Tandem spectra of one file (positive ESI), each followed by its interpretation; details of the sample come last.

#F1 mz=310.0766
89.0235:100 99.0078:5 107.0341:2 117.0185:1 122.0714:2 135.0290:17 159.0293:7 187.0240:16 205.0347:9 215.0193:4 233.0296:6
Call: Tentative composition C10H16NO10+. It comes off at 1.6 min.
Assigned peaks: 89.0235: C3H5O3+ | 99.0078: C4H3O3+ | 135.0290: C4H7O5+ | 159.0293: C6H7O5+ | 187.0240: C7H7O6+ | 205.0347: C7H9O7+ | 233.0296: C8H9O8+ (loss of C2H7NO2)
Ranked candidates for C10H12O10 [M+NH4]+: CC(=O)OC(CC(=O)OC(CC(=O)O)C(=O)O)C(=O)O (in silico) 6% | CC(=O)OC(CC(=O)O)C(=O)OC(CC(=O)O)C(=O)O (in silico) 5% | CC(=O)OC(CC(=O)O)C(=O)OC(=O)C(O)CC(=O)O 4% | none of these 85%

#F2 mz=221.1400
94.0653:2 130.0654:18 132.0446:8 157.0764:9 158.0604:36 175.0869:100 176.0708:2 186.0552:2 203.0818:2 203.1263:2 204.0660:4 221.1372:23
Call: Tentative formulas, best first: C11H17N4O+ (score 0.85, explains 62%). If C11H17N4O+: fragments: 175.0869 C10H11N2O+, 157.0764 C10H9N2+, 132.0446 C8H6NO+, 130.0654 C9H8N+. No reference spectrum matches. It comes off at 1.6 min.

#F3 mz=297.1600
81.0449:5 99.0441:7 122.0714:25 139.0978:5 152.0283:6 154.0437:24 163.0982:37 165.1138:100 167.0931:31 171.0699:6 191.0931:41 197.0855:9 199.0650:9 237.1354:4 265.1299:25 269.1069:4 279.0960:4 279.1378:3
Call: Small ions: 165.1138 C8H13N4+, 163.0982 C8H11N4+, 122.0714 C6H8N3+, 99.0441 C5H7O2+, 81.0449 C4H5N2+. No confident formula. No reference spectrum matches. It comes off at 1.6 min.

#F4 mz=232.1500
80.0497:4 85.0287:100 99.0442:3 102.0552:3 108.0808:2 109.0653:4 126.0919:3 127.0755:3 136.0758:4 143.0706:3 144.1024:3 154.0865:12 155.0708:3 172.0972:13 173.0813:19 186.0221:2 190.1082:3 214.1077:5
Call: No confident formula. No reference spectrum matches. It comes off at 1.7 min.

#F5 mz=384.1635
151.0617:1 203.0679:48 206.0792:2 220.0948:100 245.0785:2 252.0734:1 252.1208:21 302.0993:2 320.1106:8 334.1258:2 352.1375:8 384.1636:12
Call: Mass differences fit C5H8O4 to 252.1208. Tentative formulas, best first: C16H27NNaO8+ (score 0.64, explains 89%). Top candidate: [M+Na]+ of C16H27NO8. If C16H27NNaO8+: fragments: 352.1375 C15H23NNaO7+, 252.1208 C11H19NNaO4+, 220.0948 C10H15NNaO3+, 203.0679 C10H12NaO3+. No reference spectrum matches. It comes off at 1.7 min.

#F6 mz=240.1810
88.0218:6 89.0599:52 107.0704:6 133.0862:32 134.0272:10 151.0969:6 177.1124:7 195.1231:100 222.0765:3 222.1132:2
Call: [M+NH4]+ of C10H22O5, probably 3,6,9,12-Tetraoxatetradecan-1-ol, CCOCCOCCOCCOCCO. It comes off at 1.7 min.
Assigned peaks: 89.0599: C4H9O2+ | 107.0704: C4H11O3+ from *OCCOCCO | 151.0969: C6H15O4+ from *OCCOCCOCCO | 177.1124: C8H17O4+ (loss of C2H9NO) | 195.1231: C8H19O5+ (loss of C2H7N)
Ranked candidates for C10H22O5 [M+NH4]+: 3,6,9,12-Tetraoxatetradecan-1-ol, CCOCCOCCOCCOCCO 72% | none of these 28%

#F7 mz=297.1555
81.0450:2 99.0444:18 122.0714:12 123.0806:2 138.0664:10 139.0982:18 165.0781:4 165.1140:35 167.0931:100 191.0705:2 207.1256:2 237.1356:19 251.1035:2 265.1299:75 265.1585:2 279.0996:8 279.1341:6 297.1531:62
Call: Mass differences fit CH4O to 265.1299, C2H4O2 to 237.1356, C5H8O4 to 165.1140. Small ions: 167.0931 C7H11N4O+, 165.1140 C8H13N4+, 139.0982 C6H11N4+, 138.0664 C6H8N3O+, 122.0714 C6H8N3+. Tentative formulas, best first: C13H21N4O4+ (score 0.18, explains 85%). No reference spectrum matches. It comes off at 1.8 min.

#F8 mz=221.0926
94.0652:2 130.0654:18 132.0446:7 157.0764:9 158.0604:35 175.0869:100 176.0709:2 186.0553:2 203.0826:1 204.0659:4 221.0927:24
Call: Tentatively Oxindolylalanine, NC(CC1C(=O)Nc2ccccc21)C(=O)O (C11H12N2O3, [M+H]+). It comes off at 1.8 min.
Assigned peaks: 130.0654: C9H8N+ (loss of C2H5NO3) | 132.0446: C8H6NO+ (loss of C3H7NO2) | 157.0764: C10H9N2+ (loss of CH2O2 + H2O) | 158.0604: C10H8NO+ (loss of CH5NO2) | 175.0869: C10H11N2O+ (loss of CH2O2) | 221.0927: C11H13N2O3+ precursor
Ranked candidates for C11H12N2O3 [M+H]+: Oxindolylalanine, NC(CC1C(=O)Nc2ccccc21)C(=O)O 64% | O=C(O)C1CC2c3ccccc3NOC2N1 4% | 2-(3-amino-2-oxo-3,4-dihydro-1H-quinolin-4-yl)acetic acid, NC1C(=O)Nc2ccccc2C1CC(=O)O 4% | O=C(O)C1CC2(O)c3ccccc3NC2N1 3% | none of these 25%

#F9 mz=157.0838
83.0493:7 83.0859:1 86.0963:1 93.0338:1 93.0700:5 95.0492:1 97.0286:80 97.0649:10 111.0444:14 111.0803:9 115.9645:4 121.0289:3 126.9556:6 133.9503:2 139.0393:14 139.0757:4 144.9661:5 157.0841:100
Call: Small ions: 111.0444 C6H7O2+, 97.0286 C5H5O2+, 83.0493 C5H7O+. No confident formula. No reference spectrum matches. It comes off at 1.9 min.

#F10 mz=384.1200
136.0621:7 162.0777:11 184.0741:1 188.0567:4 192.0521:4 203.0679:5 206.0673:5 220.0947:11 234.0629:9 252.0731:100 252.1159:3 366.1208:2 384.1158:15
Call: Small ions: 162.0777 C7H8N5+, 136.0621 C5H6N5+. No confident formula. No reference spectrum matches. It comes off at 1.9 min.

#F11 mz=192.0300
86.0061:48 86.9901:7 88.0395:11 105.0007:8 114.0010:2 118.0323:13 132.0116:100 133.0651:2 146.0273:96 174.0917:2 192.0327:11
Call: Likely formula C6H9NO4S ([M+H]+, ion C6H10NO4S+). It comes off at 1.9 min.
Assigned peaks: 86.0061: C3H4NS+ | 86.9901: C3H3OS+ | 88.0395: C3H6NO2+ | 105.0007: C3H5O2S+ (loss of C3H5NO2) | 118.0323: C4H8NOS+ (loss of C2H2O3) | 132.0116: C4H6NO2S+ (loss of C2H4O2) | 146.0273: C5H8NO2S+ (loss of CH2O2) | 192.0327: C6H10NO4S+ precursor

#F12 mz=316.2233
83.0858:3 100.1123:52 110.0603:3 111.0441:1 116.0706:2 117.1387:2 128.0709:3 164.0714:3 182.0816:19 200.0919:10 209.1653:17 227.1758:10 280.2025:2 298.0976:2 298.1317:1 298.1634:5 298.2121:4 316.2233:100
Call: Tentative composition C15H30N3O4+. It comes off at 1.9 min.
Assigned peaks: 83.0858: C6H11+ | 100.1123: C6H14N+ | 110.0603: C6H8NO+ | 128.0709: C6H10NO2+ | 164.0714: C9H10NO2+ | 200.0919: C9H14NO4+ | 209.1653: C12H21N2O+ | 227.1758: C12H23N2O2+ (loss of C3H7NO2) | 298.2121: C15H28N3O3+ (loss of H2O) | 316.2233: C15H30N3O4+ precursor

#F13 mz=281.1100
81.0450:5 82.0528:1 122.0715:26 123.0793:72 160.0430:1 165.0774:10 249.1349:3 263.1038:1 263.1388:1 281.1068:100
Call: Small ions: 81.0450 C4H5N2+. No confident formula. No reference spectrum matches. It comes off at 1.9 min.

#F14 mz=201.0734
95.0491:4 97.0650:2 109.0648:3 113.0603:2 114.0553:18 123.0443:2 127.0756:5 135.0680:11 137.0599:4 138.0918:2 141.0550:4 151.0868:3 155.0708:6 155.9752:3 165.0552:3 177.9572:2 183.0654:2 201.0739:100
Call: Tentative composition C7H14NaO5+. Another ion of the same compound would help confirm this. It comes off at 1.9 min.

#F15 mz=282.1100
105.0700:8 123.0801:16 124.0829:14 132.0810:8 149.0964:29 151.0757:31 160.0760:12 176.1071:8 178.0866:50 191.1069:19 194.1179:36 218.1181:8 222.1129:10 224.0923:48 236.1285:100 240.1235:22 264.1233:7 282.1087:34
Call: Small ions: 149.0964 C10H13O+, 132.0810 C9H10N+, 105.0700 C8H9+. No confident formula. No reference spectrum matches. It comes off at 2.0 min.

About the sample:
Organism or sample type: Pseudo-nitzschia delicatissima
Acquired on: Q-Exactive
Study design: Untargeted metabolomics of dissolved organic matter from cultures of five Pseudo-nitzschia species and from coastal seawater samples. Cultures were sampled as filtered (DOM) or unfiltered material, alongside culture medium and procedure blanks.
Material: culture dissolved organic matter
Extract: unfiltered
Title: Pseudonitzschia Metabolomes
